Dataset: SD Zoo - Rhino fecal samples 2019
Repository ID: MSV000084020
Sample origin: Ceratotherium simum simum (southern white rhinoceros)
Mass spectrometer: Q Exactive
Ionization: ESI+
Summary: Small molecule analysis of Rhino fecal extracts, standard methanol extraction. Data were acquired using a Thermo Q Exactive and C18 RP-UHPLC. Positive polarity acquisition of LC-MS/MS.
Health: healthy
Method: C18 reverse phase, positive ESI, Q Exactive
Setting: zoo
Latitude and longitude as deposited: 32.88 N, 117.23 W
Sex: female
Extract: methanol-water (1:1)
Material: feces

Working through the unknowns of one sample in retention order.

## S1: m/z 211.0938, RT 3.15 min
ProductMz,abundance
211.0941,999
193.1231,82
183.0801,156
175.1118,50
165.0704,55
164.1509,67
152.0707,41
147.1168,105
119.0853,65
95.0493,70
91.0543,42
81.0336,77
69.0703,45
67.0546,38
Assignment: Composition C9H16NaO4+; not identified further. This scan alone may not settle the call.

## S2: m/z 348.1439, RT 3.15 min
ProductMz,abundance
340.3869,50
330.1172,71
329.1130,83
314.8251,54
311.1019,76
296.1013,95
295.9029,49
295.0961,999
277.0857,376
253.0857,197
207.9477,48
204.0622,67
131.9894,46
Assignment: Likely formula C18H18O6 ([M+NH4]+, ion C18H22NO6+). Confidence 0.84.
Assigned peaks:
  295.0961 C18H15O4+ loss of 2 H2O + NH3
  277.0857 C18H13O3+ loss of H9NO3
  253.0857 C16H13O3+ loss of C2H9NO3
Possible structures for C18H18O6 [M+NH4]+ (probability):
  O=C(O)CCc1ccc(O)c(-c2cc(CCC(=O)O)ccc2O)c1: 12%
  none of these: 88%

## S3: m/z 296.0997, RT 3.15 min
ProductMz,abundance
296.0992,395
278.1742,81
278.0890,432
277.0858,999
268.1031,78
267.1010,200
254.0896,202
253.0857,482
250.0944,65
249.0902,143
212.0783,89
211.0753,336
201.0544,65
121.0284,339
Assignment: Ion formula probably C18H15O4+. What was isolated is the M+1 isotope of that ion. Confidence 0.84.

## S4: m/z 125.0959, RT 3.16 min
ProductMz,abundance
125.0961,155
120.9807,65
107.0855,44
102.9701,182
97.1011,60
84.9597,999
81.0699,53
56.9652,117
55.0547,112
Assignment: Likely formula C8H12O ([M+H]+, ion C8H13O+). Much of the strong signal is not assigned to this ion.

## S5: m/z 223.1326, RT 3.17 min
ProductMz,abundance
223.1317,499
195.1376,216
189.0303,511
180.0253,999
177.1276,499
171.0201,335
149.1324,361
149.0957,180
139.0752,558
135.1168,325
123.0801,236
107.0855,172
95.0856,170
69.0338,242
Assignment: Composition C13H19O3+; not identified further. Confidence 1.00.
Assigned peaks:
  223.1317 C13H19O3+ precursor
  195.1376 C12H19O2+ loss of CO
  177.1276 C12H17O+ loss of CH2O2
  149.1324 C11H17+ loss of C2H2O3
  149.0957 C10H13O+ loss of C3H6O2
  139.0752 C8H11O2+ loss of C5H8O
  135.1168 C10H15+ loss of C3H4O3
  123.0801 C8H11O+
  107.0855 C8H11+
  95.0856 C7H11+
  69.0338 C4H5O+

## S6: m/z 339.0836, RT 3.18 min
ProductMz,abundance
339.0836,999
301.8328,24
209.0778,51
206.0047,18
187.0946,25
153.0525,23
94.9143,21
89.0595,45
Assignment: Ion formula probably C17H16NaO6+. This scan alone may not settle the call.

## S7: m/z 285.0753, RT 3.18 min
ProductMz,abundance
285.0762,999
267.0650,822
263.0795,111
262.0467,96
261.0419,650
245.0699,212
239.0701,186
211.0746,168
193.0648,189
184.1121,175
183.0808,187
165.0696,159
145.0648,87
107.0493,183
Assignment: Composition C16H13O5+; not identified further. This scan alone may not settle the call. Confidence 0.98.
Assigned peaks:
  285.0762 C16H13O5+ precursor
  267.0650 C16H11O4+ loss of H2O
  239.0701 C15H11O3+ loss of CH2O2
  211.0746 C14H11O2+ loss of C2H2O3
  193.0648 C14H9O+ loss of C2H4O4
  183.0808 C13H11O+
  165.0696 C13H9+
  145.0648 C10H9O+
  107.0493 C7H7O+
Possible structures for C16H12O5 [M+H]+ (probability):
  brazilein, O=C1C=C2CC3(O)COc4cc(O)ccc4C3=C2C=C1O: 14%
  none of these: 86%

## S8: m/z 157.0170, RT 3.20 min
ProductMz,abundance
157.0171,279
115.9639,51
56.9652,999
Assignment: Likely inorganic or metal-containing ion. Confidence 0.80.

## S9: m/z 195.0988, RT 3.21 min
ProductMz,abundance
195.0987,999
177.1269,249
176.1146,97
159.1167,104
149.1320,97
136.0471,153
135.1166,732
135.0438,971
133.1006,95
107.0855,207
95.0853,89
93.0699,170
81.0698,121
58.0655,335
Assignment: Ion formula probably C9H16NaO3+. This spectrum alone may not be enough to confirm it.

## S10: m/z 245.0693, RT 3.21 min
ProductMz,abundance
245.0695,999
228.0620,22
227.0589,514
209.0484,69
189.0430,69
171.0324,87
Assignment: Likely metal adduct ion. Confidence 0.92.

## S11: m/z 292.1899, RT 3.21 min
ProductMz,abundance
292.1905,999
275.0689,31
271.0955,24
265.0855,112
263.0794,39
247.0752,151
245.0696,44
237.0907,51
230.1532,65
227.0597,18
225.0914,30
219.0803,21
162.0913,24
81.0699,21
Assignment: Fragments with one fitting formula: 81.0699 C6H9+.

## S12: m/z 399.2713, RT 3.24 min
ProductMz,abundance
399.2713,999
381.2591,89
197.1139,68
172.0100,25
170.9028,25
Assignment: Composition C20H40NaO6+; not identified further.

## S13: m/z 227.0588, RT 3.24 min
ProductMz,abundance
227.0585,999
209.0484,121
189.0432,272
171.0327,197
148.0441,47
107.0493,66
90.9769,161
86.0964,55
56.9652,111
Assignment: Likely metal adduct ion. This scan alone may not settle the call. Confidence 0.95.

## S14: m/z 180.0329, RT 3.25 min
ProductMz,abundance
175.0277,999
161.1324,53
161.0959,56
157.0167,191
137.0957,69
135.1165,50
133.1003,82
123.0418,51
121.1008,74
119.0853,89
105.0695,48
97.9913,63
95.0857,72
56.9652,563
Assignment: Likely calcium adduct ion: CaC7H10NO2+. Confidence 0.60.

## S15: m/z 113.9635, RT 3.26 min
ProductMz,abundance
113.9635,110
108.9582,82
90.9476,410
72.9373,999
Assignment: Likely iron adduct ion: FeC2H4NO+. Confidence 0.97.

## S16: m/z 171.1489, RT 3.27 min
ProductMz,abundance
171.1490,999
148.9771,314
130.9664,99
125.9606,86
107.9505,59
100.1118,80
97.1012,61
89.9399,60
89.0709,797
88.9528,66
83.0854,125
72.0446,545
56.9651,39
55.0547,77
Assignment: Likely formula C9H18N2O ([M+H]+, ion C9H19N2O+). Confidence 0.87.
Assigned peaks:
  171.1490 C9H19N2O+ precursor
  100.1118 C6H14N+ loss of C3H5NO
  97.1012 C7H13+ loss of C2H6N2O
  89.0709 C3H9N2O+ loss of C6H10
  83.0854 C6H11+ loss of C3H8N2O
  72.0446 C3H6NO+ loss of C6H13N
  55.0547 C4H7+
Possible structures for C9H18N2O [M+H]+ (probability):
  3-Cyclohexyl-1,1-dimethylurea, CN(C)C(=O)NC1CCCCC1: 49%
  none of these: 51%

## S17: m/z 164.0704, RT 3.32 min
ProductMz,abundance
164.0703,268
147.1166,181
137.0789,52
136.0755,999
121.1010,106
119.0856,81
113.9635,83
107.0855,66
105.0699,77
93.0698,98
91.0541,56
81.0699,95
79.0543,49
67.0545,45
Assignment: Ion formula probably C9H10NO2+. Confidence 0.74.
Assigned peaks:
  164.0703 C9H10NO2+ precursor
  136.0755 C8H10NO+ loss of CO
  105.0699 C8H9+ loss of CHNO2
  93.0698 C7H9+ loss of C2HNO2
  91.0541 C7H7+ loss of C2H3NO2
  81.0699 C6H9+ loss of C3HNO2
  79.0543 C6H7+ loss of C3H3NO2
  67.0545 C5H7+ loss of C4H3NO2

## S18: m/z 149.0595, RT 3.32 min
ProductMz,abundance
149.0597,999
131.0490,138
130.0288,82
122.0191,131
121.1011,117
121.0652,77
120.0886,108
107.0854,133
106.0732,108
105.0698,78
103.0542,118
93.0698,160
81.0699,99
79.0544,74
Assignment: Composition C9H9O2+; not identified further.

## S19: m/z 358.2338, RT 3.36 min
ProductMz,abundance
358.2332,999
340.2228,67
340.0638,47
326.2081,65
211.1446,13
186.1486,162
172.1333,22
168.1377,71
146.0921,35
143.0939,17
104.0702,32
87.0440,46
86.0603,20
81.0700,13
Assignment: Ion formula probably C17H32N3O5+. This scan alone may not settle the call. Confidence 0.79.
Assigned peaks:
  358.2332 C17H32N3O5+ precursor
  340.2228 C17H30N3O4+ loss of H2O
  326.2081 C16H28N3O4+ loss of CH4O
  211.1446 C11H19N2O2+
  186.1486 C10H20NO2+
  172.1333 C9H18NO2+
  168.1377 C10H18NO+
  146.0921 C5H12N3O2+
  104.0702 C4H10NO2+
  87.0440 C4H7O2+
  86.0603 C4H8NO+
  81.0700 C6H9+

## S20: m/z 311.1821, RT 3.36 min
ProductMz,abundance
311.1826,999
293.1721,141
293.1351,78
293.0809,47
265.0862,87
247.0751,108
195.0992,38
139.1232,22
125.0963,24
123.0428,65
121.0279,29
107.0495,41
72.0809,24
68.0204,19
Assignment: Mass differences fit H2O to 293.1721. Fragments with one fitting formula: 125.0963 C8H13O+, 72.0809 C4H10N+.

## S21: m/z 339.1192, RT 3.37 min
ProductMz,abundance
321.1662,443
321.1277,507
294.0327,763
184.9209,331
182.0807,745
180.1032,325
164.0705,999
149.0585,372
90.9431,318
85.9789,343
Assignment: Ion formula probably C18H20NaO5+. This scan alone may not settle the call.

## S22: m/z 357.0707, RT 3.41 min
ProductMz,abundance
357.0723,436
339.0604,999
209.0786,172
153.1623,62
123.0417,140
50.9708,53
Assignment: Candidate ion formulas, none certain: C14H19ClNaO7+ 0.78. If right, neutral C14H19ClO7, [M+Na]+. Under C14H19ClNaO7+: assigned ions: 339.0604 C14H17ClNaO6+, 209.0786 C9H14NaO4+, 123.0417 C5H8NaO2+. Mass differences fit H2O to 339.0604.

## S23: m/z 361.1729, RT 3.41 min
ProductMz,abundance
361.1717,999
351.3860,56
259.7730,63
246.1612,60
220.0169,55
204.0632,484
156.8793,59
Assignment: Ion formula probably C17H26N2NaO5+. This scan alone may not settle the call. Confidence 0.87.
Assigned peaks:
  361.1717 C17H26N2NaO5+ precursor
  246.1612 C16H22O2+•
  204.0632 C9H11NNaO3+

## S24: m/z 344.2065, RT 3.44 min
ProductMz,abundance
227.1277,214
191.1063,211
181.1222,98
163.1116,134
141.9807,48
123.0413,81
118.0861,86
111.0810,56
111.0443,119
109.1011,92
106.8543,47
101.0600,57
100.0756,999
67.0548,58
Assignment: Likely formula C17H29NO6 ([M+H]+, ion C17H30NO6+). Confidence 0.72.
Assigned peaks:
  227.1277 C12H19O4+
  181.1222 C11H17O2+
  163.1116 C11H15O+
  118.0861 C5H12NO2+
  111.0810 C7H11O+
  111.0443 C6H7O2+
  109.1011 C8H13+
  101.0600 C5H9O2+
  100.0756 C5H10NO+
  67.0548 C5H7+

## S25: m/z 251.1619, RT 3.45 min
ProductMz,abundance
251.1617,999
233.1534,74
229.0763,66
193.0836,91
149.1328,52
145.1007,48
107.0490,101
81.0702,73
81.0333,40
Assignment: Ion formula probably C13H24NaO3+. This scan alone may not settle the call. Confidence 0.90.
Assigned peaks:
  251.1617 C13H24NaO3+ precursor
  193.0836 C9H14NaO3+ loss of C4H10
  149.1328 C11H17+
  145.1007 C11H13+
  107.0490 C7H7O+
  81.0702 C6H9+
  81.0333 C5H5O+
Possible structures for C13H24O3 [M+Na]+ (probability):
  menthyl lactate, CC1CCC(C(C)C)C(OC(=O)C(C)O)C1: 26%
  CC1CCC(C(C)C)C2(C1)OCC(CO)O2: 6%
  3-[(2E)-3,7-dimethylocta-2,6-dienoxy]propane-1,2-diol, CC(C)=CCCC(C)=CCOCC(O)CO: 4%
  none of these: 64%

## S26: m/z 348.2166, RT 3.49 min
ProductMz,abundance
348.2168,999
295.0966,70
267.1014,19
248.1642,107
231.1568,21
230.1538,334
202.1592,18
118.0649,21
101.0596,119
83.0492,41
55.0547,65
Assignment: Ion formula probably C20H30NO4+. Confidence 0.89.
Assigned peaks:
  348.2168 C20H30NO4+ precursor
  248.1642 C15H22NO2+
  230.1538 C15H20NO+
  202.1592 C14H20N+
  118.0649 C8H8N+
  101.0596 C5H9O2+
  83.0492 C5H7O+
  55.0547 C4H7+
Possible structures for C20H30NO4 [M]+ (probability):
  O=C(O)CCCCCCCC=Cc1cccc[n+]1CCCCC(=O)O (in silico): 13%
  O=C(O)CCCCCCCC=Cc1ccc[n+](CCCCC(=O)O)c1 (in silico): 4%
  none of these: 83%

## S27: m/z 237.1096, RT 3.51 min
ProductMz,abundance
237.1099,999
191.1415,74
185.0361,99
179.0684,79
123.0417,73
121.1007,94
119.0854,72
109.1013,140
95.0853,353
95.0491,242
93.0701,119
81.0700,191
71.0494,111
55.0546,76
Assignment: Ion formula probably C11H18NaO4+. This spectrum alone may not be enough to confirm it. Confidence 0.67.
Assigned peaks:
  237.1099 C11H18NaO4+ precursor
  179.0684 C8H12NaO3+ loss of C3H6O
  123.0417 C5H8NaO2+
  121.1007 C9H13+
  119.0854 C9H11+
  109.1013 C8H13+
  95.0853 C7H11+
  95.0491 C6H7O+
  93.0701 C7H9+
  81.0700 C6H9+
  71.0494 C4H7O+
  55.0546 C4H7+

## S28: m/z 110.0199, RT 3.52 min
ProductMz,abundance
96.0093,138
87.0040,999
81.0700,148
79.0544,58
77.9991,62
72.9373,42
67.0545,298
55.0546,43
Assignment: Likely magnesium adduct ion: MgC2H4N3O+. This scan alone may not settle the call. Confidence 0.90.

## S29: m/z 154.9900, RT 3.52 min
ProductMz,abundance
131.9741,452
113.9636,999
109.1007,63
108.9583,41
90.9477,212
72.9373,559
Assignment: Likely inorganic or metal-containing ion. Confidence 0.80.
